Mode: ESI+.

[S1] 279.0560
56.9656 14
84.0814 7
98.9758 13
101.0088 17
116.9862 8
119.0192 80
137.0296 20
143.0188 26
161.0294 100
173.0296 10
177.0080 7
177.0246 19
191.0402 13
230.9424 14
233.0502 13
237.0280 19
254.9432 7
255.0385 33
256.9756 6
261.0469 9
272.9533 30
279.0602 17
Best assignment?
Reads as calcium adduct ion (CaC7H17N3O4S+). (p = 0.50). Collision energy 27.5.

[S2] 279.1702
86.0970 100 C5H12N+
120.0810 50 C8H10N+
149.0234 8 C8H5O3+
153.0182 35
166.0863 9 C9H12NO2+
What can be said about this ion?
Tentatively H-Leu-Phe-OH, CC(C)CC(N)C(=O)NC(Cc1ccccc1)C(=O)O or a related isomer (C15H22N2O3, [M+H]+). (p = 0.51). Collision energy 27.5.
Ranked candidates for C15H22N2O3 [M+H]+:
0.51 H-Leu-Phe-OH, CC(C)CC(N)C(=O)NC(Cc1ccccc1)C(=O)O
0.06 H-Ile-Phe, CCC(C)C(N)C(=O)NC(Cc1ccccc1)C(=O)O
0.43 something else

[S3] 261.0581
56.9655 5
57.0344 1 C3H5O+
95.0497 2 C6H7O+
98.9845 4
107.0493 7 C7H7O+
108.0525 2
123.0443 4 C7H7O2+
132.0524 2
151.0389 4
169.0108 2 C5H6NaO5+
201.0364 2 C6H10NaO6+
229.0319 25 C7H10NaO7+
243.0487 7
261.0579 100 C8H14NaO8+ precursor
What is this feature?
Tentative composition C8H14NaO8+. The call may need more than this one scan. (p = 0.80). Collision energy 27.5.
Ranked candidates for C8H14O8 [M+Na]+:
0.17 COC1(C(=O)O)OC(CO)C(O)C(O)C1O
0.03 mucic acid dimethyl ester, COC(=O)C(O)C(O)C(O)C(O)C(=O)OC
0.80 something else

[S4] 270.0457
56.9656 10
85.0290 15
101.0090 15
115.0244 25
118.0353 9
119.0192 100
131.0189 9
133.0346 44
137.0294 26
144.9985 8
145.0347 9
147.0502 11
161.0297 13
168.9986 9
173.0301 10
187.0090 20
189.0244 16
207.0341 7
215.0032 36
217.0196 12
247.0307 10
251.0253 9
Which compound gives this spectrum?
Formula: undetermined. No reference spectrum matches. Collision energy 27.5.

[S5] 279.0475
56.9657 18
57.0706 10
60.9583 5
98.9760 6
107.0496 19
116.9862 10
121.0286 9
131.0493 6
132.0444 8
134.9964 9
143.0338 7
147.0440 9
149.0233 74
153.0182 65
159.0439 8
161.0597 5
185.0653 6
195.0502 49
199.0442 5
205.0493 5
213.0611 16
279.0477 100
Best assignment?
Low-mass fragments fit 143.0338 C6H7O4+, 107.0496 C7H7O+. Ranked ion formulas (unconfirmed): C11H12NaO7+, score 0.24. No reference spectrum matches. Collision energy 27.5.

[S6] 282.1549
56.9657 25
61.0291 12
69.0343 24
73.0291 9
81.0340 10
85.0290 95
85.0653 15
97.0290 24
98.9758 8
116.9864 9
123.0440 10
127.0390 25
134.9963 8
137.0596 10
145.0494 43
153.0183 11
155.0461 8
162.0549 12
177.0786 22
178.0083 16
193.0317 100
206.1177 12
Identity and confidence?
Formula: undetermined. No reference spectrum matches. Collision energy 27.5.

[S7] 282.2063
87.0447 16 C4H7O2+
150.1278 5 C10H16N+
152.1435 13 C10H18N+
238.1801 100 C14H24NO2+
282.2061 70 C16H28NO3+ precursor
Annotation?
Tentative composition C16H28NO3+. (p = 0.79). Collision energy 27.5.

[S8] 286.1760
56.9656 9
61.0292 9 C2H5O2+
70.0659 38 C4H8N+
71.0499 7 C4H7O+
81.0705 13 C6H9+
83.0610 10 C4H7N2+
85.0291 7 C4H5O2+
95.0608 18 C5H7N2+
110.0716 100 C5H8N3+
112.0760 31
124.0395 20 C6H6NO2+
140.0706 22 C7H10NO2+
153.0186 17 C7H5O4+
156.0766 14 C6H10N3O2+
163.1229 59 C10H15N2+
190.1340 8 C11H16N3+
199.0543 10
208.1441 12 C11H18N3O+
236.1398 7 C12H18N3O2+
240.1709 8 C12H22N3O2+
254.1499 22 C12H20N3O3+
286.1761 67 C13H24N3O4+ precursor
Best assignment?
C13H24N3O4+; most likely C13H23N3O4 as [M+H]+. No structure assigned. (p = 0.78). Collision energy 27.5.

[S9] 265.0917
56.9656 58
57.0342 42 C3H5O+
69.0343 87 C4H5O+
73.0292 100 C3H5O2+
81.0704 35 C6H9+
85.0291 77 C4H5O2+
91.0548 80 C7H7+
93.0704 45 C7H9+
95.0497 42 C6H7O+
95.0859 42 C7H11+
97.0288 61 C5H5O2+
105.0700 71 C8H9+
107.0858 39 C8H11+
115.0394 45 C5H7O3+
117.0707 37 C9H9+
119.0856 85 C9H11+
121.0286 55 C7H5O2+
121.0649 43 C8H9O+
133.0498 68 C5H9O4+
135.0805 63 C9H11O+
147.0806 45
175.0753 54
Best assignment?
Tentative composition C10H17O8+. (p = 0.82). Collision energy 27.5.

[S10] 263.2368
55.0551 16 C4H7+
57.0707 13 C4H9+
67.0550 82 C5H7+
69.0706 20 C5H9+
79.0549 23 C6H7+
81.0705 100 C6H9+
83.0861 12 C6H11+
91.0549 20 C7H7+
93.0704 23 C7H9+
95.0860 88 C7H11+
104.9927 12
105.0702 14 C8H9+
107.0860 13 C8H11+
109.1015 43 C8H13+
119.0858 11 C9H11+
121.1013 19 C9H13+
123.1169 19 C9H15+
133.1013 18 C10H13+
135.1169 12 C10H15+
161.1327 11 C12H17+
245.2265 31 C18H29+
263.2369 63 C18H31O+ precursor
Which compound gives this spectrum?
Composition C18H31O+; not identified further. (p = 1.00). Collision energy 27.5.

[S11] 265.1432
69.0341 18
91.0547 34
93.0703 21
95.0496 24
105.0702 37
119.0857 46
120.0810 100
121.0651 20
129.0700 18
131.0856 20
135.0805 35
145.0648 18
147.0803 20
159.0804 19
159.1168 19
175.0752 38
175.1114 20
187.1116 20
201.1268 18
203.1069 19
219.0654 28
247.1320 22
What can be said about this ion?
Precursor loses H2O to 247.1320, CH2O2 + H2O to 201.1268, C6H10O4 to 119.0857. Low-mass fragments fit 159.1168 C12H15+, 135.0805 C9H11O+, 131.0856 C10H11+, 129.0700 C10H9+, 121.0651 C8H9O+, 120.0810 C8H10N+, 119.0857 C9H11+, 105.0702 C8H9+, 93.0703 C7H9+, 91.0547 C7H7+. Often a marker: 120.0810 (phenylalanine immonium), 91.0547 (benzyl or tropylium); isomers are possible. Formula: undetermined. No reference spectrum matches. Collision energy 27.5.

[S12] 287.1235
69.0343 4 C4H5O+
85.0290 9 C4H5O2+
88.0398 13 C3H6NO2+
112.0760 5 C6H10NO+
114.0552 8 C5H8NO2+
130.0499 11 C5H8NO3+
140.0705 5 C7H10NO2+
142.0863 4 C7H12NO2+
186.0760 100 C8H12NO4+
287.1234 26 C12H19N2O6+ precursor
Best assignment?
Composition C12H19N2O6+; not identified further. Class: Carboxylic acids and derivatives. (p = 1.00). Collision energy 27.5.
Ranked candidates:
0.20 Deoxymugineic acid (DMA), O=C(O)C(O)CCNC(CCN1CCC1C(=O)O)C(=O)O as [M+H-H2O]+
0.15 O=C(O)C1CCN1CCC(C(=O)O)N1CCC1C(=O)O as [M+H]+ (in silico)
0.65 something else

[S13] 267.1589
55.0551 6 C4H7+
57.0344 19 C3H5O+
67.0550 12 C5H7+
79.0549 10 C6H7+
81.0341 100 C5H5O+
81.0705 13 C6H9+
83.0499 4 C5H7O+
83.0861 12 C6H11+
91.0548 17 C7H7+
93.0705 9 C7H9+
95.0497 21 C6H7O+
95.0861 4 C7H11+
105.0703 12 C8H9+
111.0807 5 C7H11O+
119.0857 11 C9H11+
129.0698 6 C10H9+
131.0858 7 C10H11+
147.1164 7 C11H15+
157.1011 10 C12H13+
175.1122 9 C12H15O+
193.1224 20 C12H17O2+
267.1591 43 C15H23O4+ precursor
Annotation?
C15H23O4+; most likely C15H22O4 as [M+H]+. No structure assigned. (p = 0.75). Collision energy 27.5.
Ranked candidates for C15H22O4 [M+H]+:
0.14 O=C(CCCCCCCc1ccco1)OCC1CO1 (in silico)
0.86 something else

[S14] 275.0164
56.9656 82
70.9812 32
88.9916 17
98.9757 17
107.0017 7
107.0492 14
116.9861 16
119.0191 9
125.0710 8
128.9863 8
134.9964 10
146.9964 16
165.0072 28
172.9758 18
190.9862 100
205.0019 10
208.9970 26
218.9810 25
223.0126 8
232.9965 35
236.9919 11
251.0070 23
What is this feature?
Reads as calcium adduct ion (CaC5H12N2O7Na+). (p = 0.66). Collision energy 27.5.

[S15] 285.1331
79.0550 6 C6H7+
91.0548 21 C7H7+
103.0545 7 C8H7+
105.0703 15 C8H9+
107.0495 13 C7H7O+
119.0494 26 C8H7O+
121.0649 10 C8H9O+
133.0649 17 C9H9O+
135.0443 9 C8H7O2+
136.0526 6
140.0469 10 C7H8O3+•
147.0441 8 C9H7O2+
149.0599 17 C9H9O2+
151.0754 15 C9H11O2+
153.0546 100 C8H9O3+
161.0598 32
167.0704 18 C9H11O3+
168.0782 79 C9H12O3+•
179.0707 9 C10H11O3+
193.0860 39 C11H13O3+
196.0731 72 C10H12O4+•
211.0964 44 C11H15O4+
Annotation?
C14H21O6+; most likely C14H20O6 as [M+H]+. No structure assigned. (p = 0.90). Collision energy 27.5.

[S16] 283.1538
55.0551 14 C4H7+
57.0344 16 C3H5O+
67.0550 25 C5H7+
69.9393 11
79.0550 33 C6H7+
81.0705 26 C6H9+
83.0861 11 C6H11+
91.0548 14 C7H7+
93.0704 49 C7H9+
95.0497 11 C6H7O+
95.0860 43 C7H11+
107.0495 12 C7H7O+
107.0858 33 C8H11+
117.0702 12 C9H9+
119.0856 14 C9H11+
121.1014 19 C9H13+
135.1168 51 C10H15+
145.1011 29 C11H13+
163.1117 75 C11H15O+
181.1225 19 C11H17O2+
227.1277 100 C12H19O4+
283.1543 29 C15H23O5+ precursor
What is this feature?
C15H23O5+; most likely C15H22O5 as [M+H]+. No structure assigned. (p = 0.81). Collision energy 27.5.

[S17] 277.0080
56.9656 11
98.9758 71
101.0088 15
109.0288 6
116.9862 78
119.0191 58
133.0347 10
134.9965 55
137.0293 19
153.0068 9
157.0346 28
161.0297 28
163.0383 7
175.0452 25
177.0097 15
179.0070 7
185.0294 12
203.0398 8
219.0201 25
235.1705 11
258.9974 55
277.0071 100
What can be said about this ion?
Precursor loses H2O to 258.9974. Formula: undetermined. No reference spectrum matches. Collision energy 27.5.

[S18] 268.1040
136.0618 100 C5H6N5+
268.1040 7 C10H14N5O4+ precursor
What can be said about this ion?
Tentatively Adenosine, Nc1ncnc2c1ncn2C1OC(CO)C(O)C1O or a related isomer (C10H13N5O4, [M+H]+). (p = 0.52). Collision energy 27.5.
Ranked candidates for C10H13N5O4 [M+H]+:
0.15 2-(hydroxymethyl)-5-(2-imino-1H-purin-9-yl)oxolane-3,4-diol, N=c1nc2c(c[nH]1)ncn2C1OC(CO)C(O)C1O
0.08 Adenosine, Nc1ncnc2c1ncn2C1OC(CO)C(O)C1O
0.06 2-(6-aminopurin-9-yl)-5-methoxyoxolane-3,4-diol, COC1OC(n2cnc3c(N)ncnc32)C(O)C1O
0.71 something else

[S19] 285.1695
55.0551 28 C4H7+
57.0344 51 C3H5O+
67.0550 44 C5H7+
79.0549 46 C6H7+
81.0342 88 C5H5O+
81.0705 56 C6H9+
83.0498 22 C5H7O+
83.0862 33 C6H11+
85.0291 100 C4H5O2+
91.0548 51 C7H7+
93.0704 28 C7H9+
95.0497 43 C6H7O+
95.0862 20 C7H11+
105.0703 35 C8H9+
111.0808 20 C7H11O+
119.0858 30 C9H11+
147.1168 25 C11H15+
157.1013 22 C12H13+
175.1118 31 C12H15O+
193.1224 93 C12H17O2+
211.1328 65 C12H19O3+
285.1694 69 C15H25O5+ precursor
Identity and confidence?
C15H25O5+; most likely C15H24O5 as [M+H]+. No structure assigned. (p = 0.73). Collision energy 27.5.
Ranked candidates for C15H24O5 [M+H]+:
0.11 O=C(CCCCCCCc1ccco1)OCC(O)CO (in silico)
0.10 CCC=CCC1C(=O)CCC1CC(=O)OCC(O)CO
0.79 something else

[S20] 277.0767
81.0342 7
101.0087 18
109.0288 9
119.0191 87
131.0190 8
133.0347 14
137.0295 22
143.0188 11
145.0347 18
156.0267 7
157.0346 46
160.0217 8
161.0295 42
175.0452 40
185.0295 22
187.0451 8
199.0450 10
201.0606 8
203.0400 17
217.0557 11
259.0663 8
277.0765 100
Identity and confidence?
Precursor loses C2H4O2 to 217.0557, C5H8O4 to 145.0347. Formula: undetermined. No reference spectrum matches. Collision energy 27.5.

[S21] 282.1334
58.0660 17 C3H8N+
91.0548 23 C7H7+
119.0494 35 C8H7O+
147.0440 31 C9H7O2+
152.0568 8
175.0390 53
207.0652 100 C11H11O4+
What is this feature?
Tentatively CNCCOC(=O)C=Cc1cc(OC)c(O)c(OC)c1 or a related isomer (C14H19NO5, [M+H]+). Class: Cinnamic acids and derivatives. (p = 0.51). Collision energy 27.5.
Ranked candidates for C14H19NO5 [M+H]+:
0.41 CNCCOC(=O)C=Cc1cc(OC)c(O)c(OC)c1
0.09 COc1cc(C=CC(=O)NCCCO)cc(OC)c1O (in silico)
0.50 something else

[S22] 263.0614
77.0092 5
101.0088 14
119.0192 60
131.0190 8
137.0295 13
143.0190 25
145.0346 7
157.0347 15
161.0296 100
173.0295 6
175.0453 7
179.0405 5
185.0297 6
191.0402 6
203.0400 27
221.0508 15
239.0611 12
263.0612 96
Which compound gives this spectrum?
Precursor loses C2H2O to 221.0508, C2H4O2 to 203.0400, C6H10O5 to 101.0088. Formula: undetermined. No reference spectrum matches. Collision energy 27.5.

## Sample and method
Source given for the study: Cheniella glauca
Instrument: Q Exactive
Title: Reference metabolome of Cheniella glauca, several tissues, redundant spectra removed
